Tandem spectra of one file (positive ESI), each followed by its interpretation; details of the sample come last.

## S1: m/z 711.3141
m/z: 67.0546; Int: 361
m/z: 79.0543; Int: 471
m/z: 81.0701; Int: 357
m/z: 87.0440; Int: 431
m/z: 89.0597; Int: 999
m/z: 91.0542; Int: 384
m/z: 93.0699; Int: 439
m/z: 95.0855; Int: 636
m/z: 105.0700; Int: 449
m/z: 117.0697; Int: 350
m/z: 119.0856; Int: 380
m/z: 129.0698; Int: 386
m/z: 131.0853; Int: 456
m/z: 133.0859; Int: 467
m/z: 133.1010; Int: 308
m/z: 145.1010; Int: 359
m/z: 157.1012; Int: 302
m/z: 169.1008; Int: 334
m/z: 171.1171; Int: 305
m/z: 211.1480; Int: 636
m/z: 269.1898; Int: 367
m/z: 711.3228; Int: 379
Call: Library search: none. Ranked ion formulas (unconfirmed): C42H47O10+, score 0.45. Small ions: 171.1171 C13H15+, 169.1008 C13H13+, 157.1012 C12H13+, 145.1010 C11H13+, 131.0853 C10H11+, 129.0698 C10H9+, 119.0856 C9H11+, 117.0697 C9H9+, 105.0700 C8H9+, 95.0855 C7H11+, 93.0699 C7H9+, 91.0542 C7H7+, 89.0597 C4H9O2+, 87.0440 C4H7O2+, 81.0701 C6H9+, 79.0543 C6H7+, 67.0546 C5H7+. RT 335 s.

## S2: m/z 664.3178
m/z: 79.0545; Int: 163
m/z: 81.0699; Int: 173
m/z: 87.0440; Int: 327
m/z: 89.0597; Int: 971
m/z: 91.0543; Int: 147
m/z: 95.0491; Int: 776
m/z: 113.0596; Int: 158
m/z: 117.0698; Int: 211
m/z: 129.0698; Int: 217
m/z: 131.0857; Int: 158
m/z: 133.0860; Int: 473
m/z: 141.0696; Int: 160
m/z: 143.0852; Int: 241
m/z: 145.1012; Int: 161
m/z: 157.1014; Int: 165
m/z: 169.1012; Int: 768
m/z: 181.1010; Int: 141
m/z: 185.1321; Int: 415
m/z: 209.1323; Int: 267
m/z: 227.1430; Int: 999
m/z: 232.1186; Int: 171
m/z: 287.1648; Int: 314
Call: Likely formula C30H46O15 ([M+NH4]+, ion C30H50NO15+). Confidence 0.88. RT 298 s.
Assigned peaks: m/z 79.0545 C6H7+; m/z 81.0699 C6H9+; m/z 87.0440 C4H7O2+; m/z 89.0597 C4H9O2+; m/z 91.0543 C7H7+; m/z 95.0491 C6H7O+; m/z 113.0596 C6H9O2+; m/z 117.0698 C9H9+; m/z 129.0698 C10H9+; m/z 131.0857 C10H11+; m/z 141.0696 C11H9+; m/z 143.0852 C11H11+; m/z 145.1012 C11H13+; m/z 157.1014 C12H13+; m/z 169.1012 C13H13+; m/z 181.1010 C14H13+; m/z 185.1321 C14H17+; m/z 209.1323 C16H17+; m/z 227.1430 C16H19O+; m/z 232.1186 C10H18NO5+; m/z 287.1648 C18H23O3+

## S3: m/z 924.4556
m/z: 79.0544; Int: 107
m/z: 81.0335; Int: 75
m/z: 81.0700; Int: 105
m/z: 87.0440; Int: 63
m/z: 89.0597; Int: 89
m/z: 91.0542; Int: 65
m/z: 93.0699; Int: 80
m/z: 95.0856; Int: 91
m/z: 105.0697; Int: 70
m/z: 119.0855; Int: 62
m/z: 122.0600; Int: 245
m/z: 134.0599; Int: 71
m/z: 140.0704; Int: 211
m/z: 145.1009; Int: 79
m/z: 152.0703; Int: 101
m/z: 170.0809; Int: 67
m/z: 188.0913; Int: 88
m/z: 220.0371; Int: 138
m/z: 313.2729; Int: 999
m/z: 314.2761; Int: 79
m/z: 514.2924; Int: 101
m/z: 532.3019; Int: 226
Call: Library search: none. No confident formula. Small ions: 145.1009 C11H13+, 122.0600 C7H8NO+, 119.0855 C9H11+, 105.0697 C8H9+, 95.0856 C7H11+, 93.0699 C7H9+, 91.0542 C7H7+, 89.0597 C4H9O2+, 87.0440 C4H7O2+, 81.0700 C6H9+, 81.0335 C5H5O+, 79.0544 C6H7+. RT 345 s.

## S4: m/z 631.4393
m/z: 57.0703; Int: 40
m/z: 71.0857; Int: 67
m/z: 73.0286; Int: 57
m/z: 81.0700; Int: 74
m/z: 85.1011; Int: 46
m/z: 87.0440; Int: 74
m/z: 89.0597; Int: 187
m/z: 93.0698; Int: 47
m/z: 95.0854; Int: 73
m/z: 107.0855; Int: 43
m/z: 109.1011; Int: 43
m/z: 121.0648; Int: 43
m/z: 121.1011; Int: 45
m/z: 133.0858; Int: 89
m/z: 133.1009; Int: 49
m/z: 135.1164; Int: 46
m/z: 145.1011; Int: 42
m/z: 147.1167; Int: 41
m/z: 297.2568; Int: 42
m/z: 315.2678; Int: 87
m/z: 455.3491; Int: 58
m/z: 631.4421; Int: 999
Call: Likely formula C32H64O10 ([M+Na]+, ion C32H64NaO10+). This ion alone may not settle the call. Confidence 0.80. RT 408 s.
Assigned peaks: m/z 57.0703 C4H9+; m/z 71.0857 C5H11+; m/z 73.0286 C3H5O2+; m/z 81.0700 C6H9+; m/z 85.1011 C6H13+; m/z 87.0440 C4H7O2+; m/z 89.0597 C4H9O2+; m/z 93.0698 C7H9+; m/z 95.0854 C7H11+; m/z 107.0855 C8H11+; m/z 109.1011 C8H13+; m/z 121.0648 C8H9O+; m/z 121.1011 C9H13+; m/z 135.1164 C10H15+; m/z 145.1011 C11H13+; m/z 147.1167 C11H15+; m/z 297.2568 C22H33+; m/z 315.2678 C22H35O+; m/z 631.4421 precursor

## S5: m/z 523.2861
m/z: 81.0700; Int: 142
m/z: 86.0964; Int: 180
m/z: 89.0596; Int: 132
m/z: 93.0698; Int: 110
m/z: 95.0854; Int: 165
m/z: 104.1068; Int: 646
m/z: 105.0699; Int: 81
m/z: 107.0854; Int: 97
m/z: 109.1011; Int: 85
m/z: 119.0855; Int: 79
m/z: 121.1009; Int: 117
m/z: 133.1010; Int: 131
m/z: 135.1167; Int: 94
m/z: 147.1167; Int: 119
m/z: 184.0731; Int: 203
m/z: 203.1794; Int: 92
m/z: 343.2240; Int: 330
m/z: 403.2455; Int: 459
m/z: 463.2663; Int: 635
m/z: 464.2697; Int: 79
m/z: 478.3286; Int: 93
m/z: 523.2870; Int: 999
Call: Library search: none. Ranked ion formulas (unconfirmed): C23H43N2O11+, score 0.25. Mass differences fit C2H4O2 to 463.2663, C6H12O6 to 343.2240. Small ions: 147.1167 C11H15+, 135.1167 C10H15+, 121.1009 C9H13+, 119.0855 C9H11+, 109.1011 C8H13+, 107.0854 C8H11+, 105.0699 C8H9+, 104.1068 C5H14NO+, 95.0854 C7H11+, 93.0698 C7H9+, 89.0596 C4H9O2+, 86.0964 C5H12N+, 81.0700 C6H9+. RT 372 s.

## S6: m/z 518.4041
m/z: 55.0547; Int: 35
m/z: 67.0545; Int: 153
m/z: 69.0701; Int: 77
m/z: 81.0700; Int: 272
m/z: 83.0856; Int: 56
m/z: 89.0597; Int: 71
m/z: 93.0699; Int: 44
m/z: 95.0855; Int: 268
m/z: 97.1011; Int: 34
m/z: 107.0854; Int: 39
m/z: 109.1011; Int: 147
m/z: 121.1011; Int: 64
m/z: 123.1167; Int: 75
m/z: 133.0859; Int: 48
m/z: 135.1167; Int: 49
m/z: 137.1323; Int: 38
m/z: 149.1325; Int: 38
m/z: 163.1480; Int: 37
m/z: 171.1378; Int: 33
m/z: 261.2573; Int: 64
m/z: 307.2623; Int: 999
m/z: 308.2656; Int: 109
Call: Composition C28H56NO7+; not identified further. A better scan would help confirm this. Much of the strong signal is not assigned to this ion. RT 460 s.

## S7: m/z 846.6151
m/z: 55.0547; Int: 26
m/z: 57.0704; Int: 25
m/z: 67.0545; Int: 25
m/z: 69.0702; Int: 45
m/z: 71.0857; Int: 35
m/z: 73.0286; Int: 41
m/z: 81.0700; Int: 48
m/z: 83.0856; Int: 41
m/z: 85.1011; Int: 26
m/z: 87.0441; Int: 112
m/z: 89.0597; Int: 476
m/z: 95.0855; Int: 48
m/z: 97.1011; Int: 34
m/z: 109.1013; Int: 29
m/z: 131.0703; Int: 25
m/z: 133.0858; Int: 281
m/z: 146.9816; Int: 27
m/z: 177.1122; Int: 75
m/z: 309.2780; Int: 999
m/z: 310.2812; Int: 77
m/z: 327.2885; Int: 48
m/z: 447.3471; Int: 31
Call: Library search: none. No confident formula. Small ions: 89.0597 C4H9O2+, 87.0441 C4H7O2+. RT 404 s.

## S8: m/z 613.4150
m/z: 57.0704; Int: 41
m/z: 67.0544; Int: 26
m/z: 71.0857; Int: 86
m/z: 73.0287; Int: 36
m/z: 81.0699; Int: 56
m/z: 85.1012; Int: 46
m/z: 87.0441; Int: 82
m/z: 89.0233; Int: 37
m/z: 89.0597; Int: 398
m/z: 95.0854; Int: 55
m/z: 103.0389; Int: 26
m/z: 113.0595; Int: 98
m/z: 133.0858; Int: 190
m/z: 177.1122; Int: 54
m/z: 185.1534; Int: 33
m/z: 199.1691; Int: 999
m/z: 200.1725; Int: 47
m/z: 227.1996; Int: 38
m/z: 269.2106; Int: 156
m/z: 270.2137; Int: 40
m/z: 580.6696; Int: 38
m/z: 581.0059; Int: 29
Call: [M+H]+ of C30H60O12; best candidate, uncertain: CCCCCCCCCC(=O)OCCOCCOCCOCCOCCOCCOCCOCCOCCOCCO. Class: Fatty Acyls. Confidence 0.63. RT 355 s.
Assigned peaks: m/z 57.0704 C4H9+; m/z 71.0857 C5H11+; m/z 81.0699 C6H9+; m/z 85.1012 C6H13+; m/z 87.0441 C4H7O2+; m/z 89.0597 C4H9O2+; m/z 95.0854 C7H11+; m/z 113.0595 C6H9O2+; m/z 177.1122 C8H17O4+; m/z 199.1691 C12H23O2+; m/z 269.2106 C16H29O3+
Candidates for C30H60O12 [M+H]+, with the chance of each: CCCCCCCCCC(=O)OCCOCCOCCOCCOCCOCCOCCOCCOCCOCCO, p=0.63; not listed, p=0.37

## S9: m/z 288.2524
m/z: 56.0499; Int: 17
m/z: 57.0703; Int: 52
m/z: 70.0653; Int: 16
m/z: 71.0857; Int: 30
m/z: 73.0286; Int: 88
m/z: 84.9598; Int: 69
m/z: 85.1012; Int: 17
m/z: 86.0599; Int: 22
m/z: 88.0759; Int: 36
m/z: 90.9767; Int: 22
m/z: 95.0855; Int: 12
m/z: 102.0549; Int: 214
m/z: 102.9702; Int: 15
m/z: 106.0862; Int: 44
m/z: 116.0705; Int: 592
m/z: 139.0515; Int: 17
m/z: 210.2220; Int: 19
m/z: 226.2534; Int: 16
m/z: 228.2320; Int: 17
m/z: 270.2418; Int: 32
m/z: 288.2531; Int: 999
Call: Likely 2-(dodecylamino)-3-hydroxybutanoic acid, CCCCCCCCCCCCNC(C(=O)O)C(C)O or a close isomer (C16H33NO3, [M+H]+). Confidence 0.77. RT 343 s.
Assigned peaks: m/z 57.0703 C4H9+; m/z 71.0857 C5H11+; m/z 73.0286 C3H5O2+; m/z 88.0759 C4H10NO+; m/z 102.0549 C4H8NO2+; m/z 106.0862 C4H12NO2+; m/z 116.0705 C5H10NO2+; m/z 270.2418 C16H32NO2+ (loss of H2O); m/z 288.2531 precursor
Candidates for C16H33NO3 [M+H]+, with the chance of each: 2-(dodecylamino)-3-hydroxybutanoic acid, CCCCCCCCCCCCNC(C(=O)O)C(C)O, p=0.34; 3-[2-hydroxydodecyl(methyl)amino]propanoic acid, CCCCCCCCCCC(O)CN(C)CCC(=O)O, p=0.06; not listed, p=0.60

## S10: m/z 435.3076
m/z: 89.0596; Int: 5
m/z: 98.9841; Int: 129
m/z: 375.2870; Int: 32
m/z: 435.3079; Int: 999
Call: Likely formula C24H44O5 ([M+Na]+, ion C24H44NaO5+). A better scan would help confirm this. Confidence 0.92. RT 462 s.
Assigned peaks: m/z 375.2870 C22H40NaO3+ (loss of C2H4O2); m/z 435.3079 precursor

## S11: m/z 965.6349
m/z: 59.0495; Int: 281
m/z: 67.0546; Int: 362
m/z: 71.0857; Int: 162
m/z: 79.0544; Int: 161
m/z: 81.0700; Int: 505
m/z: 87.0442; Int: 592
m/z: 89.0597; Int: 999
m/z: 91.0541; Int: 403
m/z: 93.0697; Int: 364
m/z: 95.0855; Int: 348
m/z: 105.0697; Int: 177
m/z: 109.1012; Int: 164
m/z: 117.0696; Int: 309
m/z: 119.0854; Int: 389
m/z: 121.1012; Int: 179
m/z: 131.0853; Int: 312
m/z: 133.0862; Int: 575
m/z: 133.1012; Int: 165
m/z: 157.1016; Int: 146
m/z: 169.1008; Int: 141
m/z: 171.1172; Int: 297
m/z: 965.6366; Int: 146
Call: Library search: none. No confident formula. Small ions: 171.1172 C13H15+, 169.1008 C13H13+, 157.1016 C12H13+, 131.0853 C10H11+, 121.1012 C9H13+, 119.0854 C9H11+, 117.0696 C9H9+, 109.1012 C8H13+, 105.0697 C8H9+, 95.0855 C7H11+, 93.0697 C7H9+, 91.0541 C7H7+, 89.0597 C4H9O2+, 87.0442 C4H7O2+, 81.0700 C6H9+, 79.0544 C6H7+, 71.0857 C5H11+, 67.0546 C5H7+, 59.0495 C3H7O+. RT 472 s.

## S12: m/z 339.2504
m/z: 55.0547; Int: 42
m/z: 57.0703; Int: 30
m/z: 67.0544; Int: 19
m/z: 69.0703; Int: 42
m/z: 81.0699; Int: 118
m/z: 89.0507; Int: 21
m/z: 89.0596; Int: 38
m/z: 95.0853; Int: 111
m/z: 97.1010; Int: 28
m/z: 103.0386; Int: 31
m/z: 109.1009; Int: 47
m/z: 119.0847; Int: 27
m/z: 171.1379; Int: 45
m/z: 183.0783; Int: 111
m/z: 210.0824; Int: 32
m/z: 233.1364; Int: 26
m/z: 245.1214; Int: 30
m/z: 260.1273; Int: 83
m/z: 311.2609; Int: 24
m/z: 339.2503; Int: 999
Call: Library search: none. Ranked ion formulas (unconfirmed): C18H36NaO4+, score 0.09. Small ions: 171.1379 C10H19O2+, 119.0847 C9H11+, 109.1009 C8H13+, 103.0386 C4H7O3+, 97.1010 C7H13+, 95.0853 C7H11+, 89.0596 C4H9O2+, 81.0699 C6H9+, 69.0703 C5H9+, 67.0544 C5H7+, 57.0703 C4H9+, 55.0547 C4H7+. RT 444 s.

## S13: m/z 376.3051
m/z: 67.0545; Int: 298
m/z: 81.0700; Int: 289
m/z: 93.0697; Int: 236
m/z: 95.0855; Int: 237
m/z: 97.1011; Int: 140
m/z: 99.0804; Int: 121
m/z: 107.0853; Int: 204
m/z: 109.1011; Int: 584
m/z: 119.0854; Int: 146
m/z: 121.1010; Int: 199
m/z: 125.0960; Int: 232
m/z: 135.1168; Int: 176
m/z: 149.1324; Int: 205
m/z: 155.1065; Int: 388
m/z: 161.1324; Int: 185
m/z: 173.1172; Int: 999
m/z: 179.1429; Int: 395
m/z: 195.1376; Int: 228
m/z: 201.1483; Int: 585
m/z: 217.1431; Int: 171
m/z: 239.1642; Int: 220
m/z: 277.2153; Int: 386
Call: Likely formula C20H38O5 ([M+NH4]+, ion C20H42NO5+). Confidence 0.89. RT 321 s.
Assigned peaks: m/z 67.0545 C5H7+; m/z 81.0700 C6H9+; m/z 93.0697 C7H9+; m/z 95.0855 C7H11+; m/z 97.1011 C7H13+; m/z 99.0804 C6H11O+; m/z 107.0853 C8H11+; m/z 109.1011 C8H13+; m/z 119.0854 C9H11+; m/z 121.1010 C9H13+; m/z 125.0960 C8H13O+; m/z 135.1168 C10H15+; m/z 149.1324 C11H17+; m/z 155.1065 C9H15O2+; m/z 161.1324 C12H17+; m/z 173.1172 C9H17O3+; m/z 179.1429 C12H19O+; m/z 195.1376 C12H19O2+; m/z 201.1483 C11H21O3+; m/z 217.1431 C11H21O4+; m/z 277.2153 C18H29O2+ (loss of C2H13NO3)

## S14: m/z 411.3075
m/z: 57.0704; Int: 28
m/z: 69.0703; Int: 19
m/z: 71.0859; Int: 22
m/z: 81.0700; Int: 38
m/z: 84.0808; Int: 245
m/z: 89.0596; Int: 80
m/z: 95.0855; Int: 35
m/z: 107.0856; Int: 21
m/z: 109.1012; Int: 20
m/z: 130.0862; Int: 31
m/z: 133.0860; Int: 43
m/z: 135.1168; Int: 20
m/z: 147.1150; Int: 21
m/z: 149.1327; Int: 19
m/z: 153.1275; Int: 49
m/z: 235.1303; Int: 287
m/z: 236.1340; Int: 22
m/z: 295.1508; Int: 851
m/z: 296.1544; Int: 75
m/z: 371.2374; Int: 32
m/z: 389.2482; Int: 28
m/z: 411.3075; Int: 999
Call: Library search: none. No confident formula. Small ions: 153.1275 C10H17O+, 89.0596 C4H9O2+, 84.0808 C5H10N+. RT 408 s.

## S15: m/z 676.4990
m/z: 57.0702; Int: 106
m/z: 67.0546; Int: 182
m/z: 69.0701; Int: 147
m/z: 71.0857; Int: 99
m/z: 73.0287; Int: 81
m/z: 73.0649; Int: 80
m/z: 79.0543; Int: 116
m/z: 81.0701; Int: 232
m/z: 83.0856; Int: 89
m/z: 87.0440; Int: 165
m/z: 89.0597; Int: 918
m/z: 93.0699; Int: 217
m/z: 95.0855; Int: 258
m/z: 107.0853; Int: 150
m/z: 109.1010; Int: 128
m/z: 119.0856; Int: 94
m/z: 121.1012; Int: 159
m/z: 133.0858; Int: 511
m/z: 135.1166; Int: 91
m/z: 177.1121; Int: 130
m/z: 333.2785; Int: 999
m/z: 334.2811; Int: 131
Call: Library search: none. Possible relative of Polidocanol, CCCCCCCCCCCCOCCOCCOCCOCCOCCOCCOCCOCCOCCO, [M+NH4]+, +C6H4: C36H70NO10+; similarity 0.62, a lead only. Ranked ion formulas (unconfirmed): C36H70NO10+, score 0.58. The first would be C36H66O10 as [M+NH4]+. Assuming C36H70NO10+: fragment formulas: 333.2785 C22H37O2+, 135.1166 C10H15+, 121.1012 C9H13+, 119.0856 C9H11+, 109.1010 C8H13+, 107.0853 C8H11+, 95.0855 C7H11+, 93.0699 C7H9+, 87.0440 C4H7O2+, 83.0856 C6H11+, 81.0701 C6H9+, 79.0543 C6H7+, 73.0649 C4H9O+, 73.0287 C3H5O2+, 71.0857 C5H11+, 69.0701 C5H9+, 67.0546 C5H7+, 57.0702 C4H9+. RT 468 s.

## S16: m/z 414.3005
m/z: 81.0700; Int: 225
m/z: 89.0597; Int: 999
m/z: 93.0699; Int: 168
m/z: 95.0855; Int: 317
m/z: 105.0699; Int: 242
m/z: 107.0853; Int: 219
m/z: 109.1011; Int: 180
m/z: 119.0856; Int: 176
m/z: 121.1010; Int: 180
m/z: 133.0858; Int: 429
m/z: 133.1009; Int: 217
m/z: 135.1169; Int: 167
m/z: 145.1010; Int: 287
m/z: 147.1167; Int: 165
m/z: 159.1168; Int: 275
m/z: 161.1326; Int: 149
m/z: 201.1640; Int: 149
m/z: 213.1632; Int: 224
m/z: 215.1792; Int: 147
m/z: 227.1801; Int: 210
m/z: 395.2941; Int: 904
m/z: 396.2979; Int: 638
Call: Tentative composition C26H40NO3+. Possibly formed in the source. Confidence 0.82. RT 302 s.
Assigned peaks: m/z 81.0700 C6H9+; m/z 93.0699 C7H9+; m/z 95.0855 C7H11+; m/z 105.0699 C8H9+; m/z 107.0853 C8H11+; m/z 109.1011 C8H13+; m/z 119.0856 C9H11+; m/z 121.1010 C9H13+; m/z 135.1169 C10H15+; m/z 145.1010 C11H13+; m/z 147.1167 C11H15+; m/z 159.1168 C12H15+; m/z 161.1326 C12H17+; m/z 201.1640 C15H21+; m/z 213.1632 C16H21+; m/z 215.1792 C16H23+; m/z 227.1801 C17H23+

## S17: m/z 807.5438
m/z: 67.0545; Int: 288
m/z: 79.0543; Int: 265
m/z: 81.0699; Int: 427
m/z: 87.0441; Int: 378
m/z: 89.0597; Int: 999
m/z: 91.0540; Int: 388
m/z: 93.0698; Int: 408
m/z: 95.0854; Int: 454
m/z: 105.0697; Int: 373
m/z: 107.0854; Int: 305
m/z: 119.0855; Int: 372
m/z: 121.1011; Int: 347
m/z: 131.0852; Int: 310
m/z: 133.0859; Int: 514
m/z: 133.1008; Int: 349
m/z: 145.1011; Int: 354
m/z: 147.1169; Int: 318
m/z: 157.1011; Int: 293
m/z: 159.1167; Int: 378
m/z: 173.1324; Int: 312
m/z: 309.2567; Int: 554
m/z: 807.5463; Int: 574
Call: Tentative composition C42H79O14+. This ion alone may not settle the call. Confidence 0.61. RT 405 s.
Assigned peaks: m/z 67.0545 C5H7+; m/z 79.0543 C6H7+; m/z 81.0699 C6H9+; m/z 87.0441 C4H7O2+; m/z 89.0597 C4H9O2+; m/z 91.0540 C7H7+; m/z 93.0698 C7H9+; m/z 95.0854 C7H11+; m/z 105.0697 C8H9+; m/z 107.0854 C8H11+; m/z 119.0855 C9H11+; m/z 121.1011 C9H13+; m/z 131.0852 C10H11+; m/z 145.1011 C11H13+; m/z 147.1169 C11H15+; m/z 157.1011 C12H13+; m/z 159.1167 C12H15+; m/z 173.1324 C13H17+; m/z 309.2567 C23H33+; m/z 807.5463 precursor

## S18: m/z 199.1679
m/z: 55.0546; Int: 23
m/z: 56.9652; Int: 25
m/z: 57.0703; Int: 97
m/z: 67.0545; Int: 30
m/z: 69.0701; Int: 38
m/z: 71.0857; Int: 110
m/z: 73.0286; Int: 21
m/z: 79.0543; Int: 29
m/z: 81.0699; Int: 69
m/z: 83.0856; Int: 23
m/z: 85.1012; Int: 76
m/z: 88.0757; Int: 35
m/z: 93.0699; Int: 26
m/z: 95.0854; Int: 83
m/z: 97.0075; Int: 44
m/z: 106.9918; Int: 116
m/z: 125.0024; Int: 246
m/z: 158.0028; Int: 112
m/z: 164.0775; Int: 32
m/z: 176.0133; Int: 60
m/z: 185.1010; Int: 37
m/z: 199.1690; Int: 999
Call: Composition C12H23O2+; not identified further. A better scan would help confirm this. RT 353 s.

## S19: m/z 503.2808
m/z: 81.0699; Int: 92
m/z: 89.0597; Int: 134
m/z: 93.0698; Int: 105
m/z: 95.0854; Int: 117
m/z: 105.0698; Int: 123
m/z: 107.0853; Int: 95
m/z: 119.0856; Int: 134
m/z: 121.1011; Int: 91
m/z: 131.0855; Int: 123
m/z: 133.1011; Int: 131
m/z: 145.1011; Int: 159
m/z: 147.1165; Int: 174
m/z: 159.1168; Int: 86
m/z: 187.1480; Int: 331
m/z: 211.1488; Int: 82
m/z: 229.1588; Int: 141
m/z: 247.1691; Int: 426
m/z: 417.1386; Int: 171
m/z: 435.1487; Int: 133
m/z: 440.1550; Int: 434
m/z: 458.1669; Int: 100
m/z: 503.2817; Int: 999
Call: Likely formula C23H44O10 ([M+Na]+, ion C23H44NaO10+). This ion alone may not settle the call. Confidence 0.86. RT 340 s.
Assigned peaks: m/z 81.0699 C6H9+; m/z 89.0597 C4H9O2+; m/z 93.0698 C7H9+; m/z 95.0854 C7H11+; m/z 105.0698 C8H9+; m/z 107.0853 C8H11+; m/z 119.0856 C9H11+; m/z 121.1011 C9H13+; m/z 131.0855 C10H11+; m/z 145.1011 C11H13+; m/z 147.1165 C11H15+; m/z 159.1168 C12H15+; m/z 187.1480 C14H19+; m/z 211.1488 C16H19+; m/z 229.1588 C16H21O+; m/z 247.1691 C16H23O2+; m/z 503.2817 precursor

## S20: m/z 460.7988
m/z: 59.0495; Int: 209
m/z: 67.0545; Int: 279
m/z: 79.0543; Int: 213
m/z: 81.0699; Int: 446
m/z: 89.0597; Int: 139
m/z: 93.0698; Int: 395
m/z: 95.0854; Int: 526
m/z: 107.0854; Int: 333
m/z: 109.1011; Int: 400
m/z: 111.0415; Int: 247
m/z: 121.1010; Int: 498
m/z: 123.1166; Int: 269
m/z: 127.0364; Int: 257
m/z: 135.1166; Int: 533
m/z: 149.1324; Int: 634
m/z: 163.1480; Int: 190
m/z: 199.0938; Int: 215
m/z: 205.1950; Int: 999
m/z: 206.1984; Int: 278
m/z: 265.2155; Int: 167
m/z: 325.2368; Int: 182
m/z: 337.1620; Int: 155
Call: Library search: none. No confident formula. Small ions: 163.1480 C12H19+, 149.1324 C11H17+, 135.1166 C10H15+, 123.1166 C9H15+, 121.1010 C9H13+, 109.1011 C8H13+, 107.0854 C8H11+, 95.0854 C7H11+, 93.0698 C7H9+, 89.0597 C4H9O2+, 81.0699 C6H9+, 79.0543 C6H7+, 67.0545 C5H7+, 59.0495 C3H7O+. RT 401 s.

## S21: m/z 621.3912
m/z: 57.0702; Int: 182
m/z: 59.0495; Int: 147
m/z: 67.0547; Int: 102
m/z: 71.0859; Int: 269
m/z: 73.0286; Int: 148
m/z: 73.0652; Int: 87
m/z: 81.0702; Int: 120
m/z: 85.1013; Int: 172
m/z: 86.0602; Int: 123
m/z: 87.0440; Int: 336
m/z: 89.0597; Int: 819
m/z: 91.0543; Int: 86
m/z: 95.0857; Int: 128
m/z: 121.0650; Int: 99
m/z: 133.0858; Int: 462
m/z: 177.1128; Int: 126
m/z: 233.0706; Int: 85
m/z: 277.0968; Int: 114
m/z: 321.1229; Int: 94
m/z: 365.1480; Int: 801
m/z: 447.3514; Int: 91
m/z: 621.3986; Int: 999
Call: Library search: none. No confident formula. Small ions: 121.0650 C8H9O+, 95.0857 C7H11+, 91.0543 C7H7+, 89.0597 C4H9O2+, 87.0440 C4H7O2+, 86.0602 C4H8NO+, 85.1013 C6H13+, 81.0702 C6H9+, 73.0652 C4H9O+, 73.0286 C3H5O2+, 71.0859 C5H11+, 67.0547 C5H7+, 59.0495 C3H7O+, 57.0702 C4H9+. RT 437 s.

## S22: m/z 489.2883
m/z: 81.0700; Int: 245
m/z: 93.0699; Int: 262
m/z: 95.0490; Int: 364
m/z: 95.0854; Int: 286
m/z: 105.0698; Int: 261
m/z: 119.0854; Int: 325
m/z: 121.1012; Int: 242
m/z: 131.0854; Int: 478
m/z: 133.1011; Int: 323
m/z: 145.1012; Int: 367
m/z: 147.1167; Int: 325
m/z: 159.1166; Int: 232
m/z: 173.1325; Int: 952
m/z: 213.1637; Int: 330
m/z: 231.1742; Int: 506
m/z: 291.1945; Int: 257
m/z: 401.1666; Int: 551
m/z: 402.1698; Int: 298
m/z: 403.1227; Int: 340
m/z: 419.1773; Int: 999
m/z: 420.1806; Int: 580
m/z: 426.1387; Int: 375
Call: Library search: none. No confident formula. Small ions: 173.1325 C13H17+, 159.1166 C12H15+, 147.1167 C11H15+, 145.1012 C11H13+, 131.0854 C10H11+, 121.1012 C9H13+, 119.0854 C9H11+, 105.0698 C8H9+, 95.0854 C7H11+, 95.0490 C6H7O+, 93.0699 C7H9+, 81.0700 C6H9+. RT 329 s.

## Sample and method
Species: Homo sapiens
Instrument: Q Exactive
Study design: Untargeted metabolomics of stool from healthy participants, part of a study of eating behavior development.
Clinical group: healthy
Material: stool
Method: C18 RP-UHPLC, Q Exactive, positive mode
Extract: ethanol-water (9:1)
Data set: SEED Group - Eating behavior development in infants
Tags: Metabolomics
